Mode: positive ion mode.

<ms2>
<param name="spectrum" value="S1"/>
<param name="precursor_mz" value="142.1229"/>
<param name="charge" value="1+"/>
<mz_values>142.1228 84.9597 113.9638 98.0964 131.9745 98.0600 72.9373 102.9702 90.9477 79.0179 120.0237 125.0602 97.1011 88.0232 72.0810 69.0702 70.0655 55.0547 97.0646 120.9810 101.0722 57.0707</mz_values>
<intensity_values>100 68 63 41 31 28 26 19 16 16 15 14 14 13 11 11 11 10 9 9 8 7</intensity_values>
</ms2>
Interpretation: Ion formula probably C8H16NO+. Much of the strong signal is not assigned to this ion. Eluted at 172 s.

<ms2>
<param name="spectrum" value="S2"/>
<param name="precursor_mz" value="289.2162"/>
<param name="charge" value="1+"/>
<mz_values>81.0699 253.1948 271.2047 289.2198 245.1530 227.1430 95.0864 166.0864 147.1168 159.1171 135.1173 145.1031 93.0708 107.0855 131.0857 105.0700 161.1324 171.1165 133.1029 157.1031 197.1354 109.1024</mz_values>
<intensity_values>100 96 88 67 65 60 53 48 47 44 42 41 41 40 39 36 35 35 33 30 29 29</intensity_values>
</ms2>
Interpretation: Mass differences fit H2O to 271.2047, 2 H2O to 253.1948. Fragments with one fitting formula: 171.1165 C13H15+, 161.1324 C12H17+, 159.1171 C12H15+, 147.1168 C11H15+, 135.1173 C10H15+, 131.0857 C10H11+, 109.1024 C8H13+, 107.0855 C8H11+, 105.0700 C8H9+, 95.0864 C7H11+, 93.0708 C7H9+, 81.0699 C6H9+. Eluted at 172 s.

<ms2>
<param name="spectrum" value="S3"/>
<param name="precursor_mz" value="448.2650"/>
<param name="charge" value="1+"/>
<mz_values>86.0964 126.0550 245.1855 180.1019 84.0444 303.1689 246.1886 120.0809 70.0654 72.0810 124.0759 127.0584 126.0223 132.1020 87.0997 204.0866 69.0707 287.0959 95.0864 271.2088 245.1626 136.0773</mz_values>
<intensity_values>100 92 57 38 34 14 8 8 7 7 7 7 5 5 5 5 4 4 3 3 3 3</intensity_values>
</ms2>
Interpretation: Tentative formulas, best first: C20H38N3O8+ (score 0.15, explains 85%). Mass differences fit C8H13NO5 to 245.1855. Fragments with one fitting formula: 120.0809 C8H10N+, 86.0964 C5H12N+, 84.0444 C4H6NO+, 72.0810 C4H10N+, 70.0654 C4H8N+. Possible markers: 86.0964 (leucine or isoleucine immonium), 84.0444 (glutamate or glutamine fragment). Eluted at 173 s.

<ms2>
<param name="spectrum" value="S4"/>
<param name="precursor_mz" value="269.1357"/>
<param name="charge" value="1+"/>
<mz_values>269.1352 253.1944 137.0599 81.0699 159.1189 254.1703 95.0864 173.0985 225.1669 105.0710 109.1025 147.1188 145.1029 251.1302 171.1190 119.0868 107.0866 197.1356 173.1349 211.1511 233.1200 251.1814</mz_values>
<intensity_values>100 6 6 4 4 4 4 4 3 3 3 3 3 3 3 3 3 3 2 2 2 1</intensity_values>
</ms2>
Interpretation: Fragments with one fitting formula: 107.0866 C8H11+, 105.0710 C8H9+, 95.0864 C7H11+, 81.0699 C6H9+. Eluted at 173 s.

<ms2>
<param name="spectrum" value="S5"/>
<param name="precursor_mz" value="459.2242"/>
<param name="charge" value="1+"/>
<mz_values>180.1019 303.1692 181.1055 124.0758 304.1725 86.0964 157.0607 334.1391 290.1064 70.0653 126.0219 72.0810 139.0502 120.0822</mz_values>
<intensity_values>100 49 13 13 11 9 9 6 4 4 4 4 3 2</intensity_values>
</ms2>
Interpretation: Tentative formulas, best first: C23H31N4O6+ (score 0.10, explains 91%). Fragments with one fitting formula: 157.0607 C6H9N2O3+, 86.0964 C5H12N+. Eluted at 174 s.

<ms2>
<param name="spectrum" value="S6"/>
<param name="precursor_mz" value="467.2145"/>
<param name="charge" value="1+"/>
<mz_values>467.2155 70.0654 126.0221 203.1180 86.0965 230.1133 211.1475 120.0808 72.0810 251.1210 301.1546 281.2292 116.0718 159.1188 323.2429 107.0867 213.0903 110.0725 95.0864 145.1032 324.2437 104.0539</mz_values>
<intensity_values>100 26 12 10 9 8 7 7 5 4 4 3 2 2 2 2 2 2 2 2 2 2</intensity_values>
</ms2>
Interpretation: Ion C24H32N2NaO6+, likely [M+Na]+ of C24H32N2O6; structure open. This ion alone may not settle the call. Confidence 0.82. Eluted at 174 s.
Annotated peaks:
- 70.0654 C4H8N+
- 72.0810 C4H10N+
- 86.0965 C5H12N+
- 95.0864 C7H11+
- 107.0867 C8H11+
- 116.0718 C5H10NO2+
- 120.0808 C8H10N+
- 203.1180 C12H15N2O+
- 211.1475 C16H19+
- 213.0903 C14H13O2+
- 467.2155 C24H32N2NaO6+ precursor

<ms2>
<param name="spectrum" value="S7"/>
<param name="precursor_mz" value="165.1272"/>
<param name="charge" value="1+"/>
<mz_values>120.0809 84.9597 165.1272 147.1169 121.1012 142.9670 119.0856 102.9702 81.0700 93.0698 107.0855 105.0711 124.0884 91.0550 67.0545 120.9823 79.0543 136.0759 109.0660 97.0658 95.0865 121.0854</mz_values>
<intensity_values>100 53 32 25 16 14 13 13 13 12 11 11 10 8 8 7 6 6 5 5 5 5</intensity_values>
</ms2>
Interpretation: Mass differences fit H2O to 147.1169, C2H6O to 119.0856. Fragments with one fitting formula: 147.1169 C11H15+, 121.1012 C9H13+, 120.0809 C8H10N+, 119.0856 C9H11+, 107.0855 C8H11+, 105.0711 C8H9+, 93.0698 C7H9+, 91.0550 C7H7+, 81.0700 C6H9+, 79.0543 C6H7+, 67.0545 C5H7+. Possible markers: 120.0809 (phenylalanine immonium). Eluted at 175 s.

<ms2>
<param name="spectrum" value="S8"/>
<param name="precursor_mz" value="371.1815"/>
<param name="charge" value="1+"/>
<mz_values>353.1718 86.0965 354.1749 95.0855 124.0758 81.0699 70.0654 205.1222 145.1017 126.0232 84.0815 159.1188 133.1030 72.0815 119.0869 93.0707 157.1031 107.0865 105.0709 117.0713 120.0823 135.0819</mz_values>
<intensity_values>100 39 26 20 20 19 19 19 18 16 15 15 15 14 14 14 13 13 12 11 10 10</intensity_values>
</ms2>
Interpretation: Mass differences fit H2O to 353.1718. Fragments with one fitting formula: 145.1017 C11H13+, 107.0865 C8H11+, 105.0709 C8H9+, 95.0855 C7H11+, 93.0707 C7H9+, 86.0965 C5H12N+, 84.0815 C5H10N+, 81.0699 C6H9+, 72.0815 C4H10N+, 70.0654 C4H8N+. Possible markers: 86.0965 (leucine or isoleucine immonium), 84.0815 (lysine or pipecolate immonium), 70.0654 (proline immonium). Eluted at 175 s.

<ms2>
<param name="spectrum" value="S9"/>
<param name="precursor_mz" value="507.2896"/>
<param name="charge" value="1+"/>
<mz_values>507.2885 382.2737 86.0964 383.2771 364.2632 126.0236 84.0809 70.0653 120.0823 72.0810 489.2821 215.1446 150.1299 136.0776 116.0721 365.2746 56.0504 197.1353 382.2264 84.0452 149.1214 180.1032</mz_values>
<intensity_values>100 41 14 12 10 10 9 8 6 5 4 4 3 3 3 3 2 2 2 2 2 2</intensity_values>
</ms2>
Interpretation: Mass differences fit H2O to 489.2821. Fragments with one fitting formula: 86.0964 C5H12N+, 84.0809 C5H10N+, 84.0452 C4H6NO+, 72.0810 C4H10N+, 70.0653 C4H8N+, 56.0504 C3H6N+. Possible markers: 86.0964 (leucine or isoleucine immonium), 84.0809 (lysine or pipecolate immonium), 70.0653 (proline immonium). Eluted at 176 s.

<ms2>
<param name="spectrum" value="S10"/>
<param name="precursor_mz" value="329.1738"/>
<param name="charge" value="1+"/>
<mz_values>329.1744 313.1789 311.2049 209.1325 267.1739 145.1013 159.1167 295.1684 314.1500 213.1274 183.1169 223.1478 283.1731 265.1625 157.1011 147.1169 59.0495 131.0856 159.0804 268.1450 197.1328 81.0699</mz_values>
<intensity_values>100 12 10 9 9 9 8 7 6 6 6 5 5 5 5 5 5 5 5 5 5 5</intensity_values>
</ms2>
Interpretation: Ion formula probably C20H25O4+. A better scan would help confirm this. Confidence 0.68. Eluted at 176 s.
Candidates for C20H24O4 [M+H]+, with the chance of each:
- 19% Crocetin, CC(C=CC=C(C)C(=O)O)=CC=CC=C(C)C=CC=C(C)C(=O)O
- 81% none of these
Annotated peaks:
- 59.0495 C3H7O+
- 81.0699 C6H9+
- 131.0856 C10H11+
- 145.1013 C11H13+
- 147.1169 C11H15+
- 157.1011 C12H13+
- 159.0804 C11H11O+
- 159.1167 C12H15+
- 183.1169 C14H15+
- 197.1328 C15H17+
- 209.1325 C16H17+
- 213.1274 C15H17O+
- 223.1478 C17H19+
- 267.1739 C19H23O+
- 268.1450 C18H20O2+•
- 314.1500 C19H22O4+•
- 329.1744 C20H25O4+ precursor

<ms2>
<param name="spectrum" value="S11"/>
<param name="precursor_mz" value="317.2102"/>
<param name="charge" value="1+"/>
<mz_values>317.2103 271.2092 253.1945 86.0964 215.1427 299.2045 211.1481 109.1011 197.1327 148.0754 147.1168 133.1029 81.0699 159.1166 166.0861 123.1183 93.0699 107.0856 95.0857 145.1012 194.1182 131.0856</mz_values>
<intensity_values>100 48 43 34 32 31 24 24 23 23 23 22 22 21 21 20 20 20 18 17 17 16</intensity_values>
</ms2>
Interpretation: Mass differences fit CH2O2 + H2O to 253.1945. Fragments with one fitting formula: 159.1166 C12H15+, 147.1168 C11H15+, 145.1012 C11H13+, 131.0856 C10H11+, 109.1011 C8H13+, 107.0856 C8H11+, 95.0857 C7H11+, 93.0699 C7H9+, 86.0964 C5H12N+, 81.0699 C6H9+. Possible markers: 86.0964 (leucine or isoleucine immonium). Eluted at 176 s.

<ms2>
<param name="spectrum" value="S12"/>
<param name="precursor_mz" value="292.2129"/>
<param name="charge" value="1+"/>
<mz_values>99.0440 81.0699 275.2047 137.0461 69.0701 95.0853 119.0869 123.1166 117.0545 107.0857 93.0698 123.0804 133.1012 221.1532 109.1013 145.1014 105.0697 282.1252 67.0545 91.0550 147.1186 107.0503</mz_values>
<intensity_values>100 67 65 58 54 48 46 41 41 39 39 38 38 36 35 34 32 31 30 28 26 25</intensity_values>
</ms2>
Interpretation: Ion formula probably C14H30NO5+. This ion alone may not settle the call. Confidence 0.69. Eluted at 176 s.
Annotated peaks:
- 67.0545 C5H7+
- 69.0701 C5H9+
- 81.0699 C6H9+
- 91.0550 C7H7+
- 93.0698 C7H9+
- 95.0853 C7H11+
- 99.0440 C5H7O2+
- 105.0697 C8H9+
- 107.0503 C7H7O+
- 107.0857 C8H11+
- 109.1013 C8H13+
- 117.0545 C5H9O3+
- 123.0804 C8H11O+
- 123.1166 C9H15+
- 133.1012 C10H13+
- 145.1014 C11H13+
- 221.1532 C14H21O2+

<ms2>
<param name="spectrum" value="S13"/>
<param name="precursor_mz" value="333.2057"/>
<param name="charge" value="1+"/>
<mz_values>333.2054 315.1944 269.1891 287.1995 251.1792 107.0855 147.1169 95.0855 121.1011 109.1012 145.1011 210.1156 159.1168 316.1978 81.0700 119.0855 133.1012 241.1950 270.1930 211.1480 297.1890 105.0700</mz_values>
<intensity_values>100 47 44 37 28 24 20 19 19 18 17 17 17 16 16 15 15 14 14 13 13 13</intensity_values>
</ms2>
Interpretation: Mass differences fit H2O to 315.1944, CH2O2 to 287.1995, CH2O2 + H2O to 269.1891. Fragments with one fitting formula: 159.1168 C12H15+, 147.1169 C11H15+, 145.1011 C11H13+, 133.1012 C10H13+, 121.1011 C9H13+, 119.0855 C9H11+, 109.1012 C8H13+, 107.0855 C8H11+, 105.0700 C8H9+, 95.0855 C7H11+, 81.0700 C6H9+. Eluted at 177 s.

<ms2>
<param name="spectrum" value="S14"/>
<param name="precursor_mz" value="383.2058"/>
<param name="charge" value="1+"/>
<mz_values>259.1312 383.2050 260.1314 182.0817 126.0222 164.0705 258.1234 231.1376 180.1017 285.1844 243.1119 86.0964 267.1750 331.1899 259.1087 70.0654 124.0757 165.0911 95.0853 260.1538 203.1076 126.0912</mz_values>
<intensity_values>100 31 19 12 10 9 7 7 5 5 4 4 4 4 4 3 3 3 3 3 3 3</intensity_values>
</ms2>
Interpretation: Tentative formulas, best first: C21H27N4O3+ (score 0.08, explains 100%). Eluted at 177 s.

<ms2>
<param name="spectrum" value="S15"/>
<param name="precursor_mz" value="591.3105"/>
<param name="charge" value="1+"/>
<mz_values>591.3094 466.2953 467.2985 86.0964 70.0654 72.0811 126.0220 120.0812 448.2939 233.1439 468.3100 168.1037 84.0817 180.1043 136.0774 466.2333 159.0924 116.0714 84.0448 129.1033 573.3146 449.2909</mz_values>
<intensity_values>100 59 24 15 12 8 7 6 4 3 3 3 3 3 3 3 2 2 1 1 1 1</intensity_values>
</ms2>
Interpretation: Ion formula probably C31H47N2O7S+. A better scan would help confirm this. Confidence 0.90. Eluted at 178 s.
Annotated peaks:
- 70.0654 C4H8N+
- 72.0811 C4H10N+
- 84.0817 C5H10N+
- 86.0964 C5H12N+
- 120.0812 C8H10N+
- 126.0220 C2H8NO3S+
- 180.1043 C7H18NO2S+
- 466.2953 C29H40NO4+
- 468.3100 C29H42NO4+
- 591.3094 C31H47N2O7S+ precursor

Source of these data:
Organism: Mus musculus
Mass spectrometer: Q-Exactive
Study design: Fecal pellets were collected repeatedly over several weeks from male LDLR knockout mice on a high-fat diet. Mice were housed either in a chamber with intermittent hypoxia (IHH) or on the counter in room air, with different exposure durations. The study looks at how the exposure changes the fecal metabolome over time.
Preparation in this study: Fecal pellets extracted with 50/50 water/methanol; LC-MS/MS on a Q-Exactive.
Genotype: LDLR knockout
Material: feces
Setting: In chamber
Time: collection 15
Dose: 8 weeks
Latitude and longitude as deposited: 32.84 N, 117.26 W
Cage: 1
Treatment: intermittent hypoxia (IHH)
Medium: high-fat diet
Extract: 50/50 water/methanol
Study: Mouse Fecal Metabolites
Tags: Mouse, Fecal, Feces
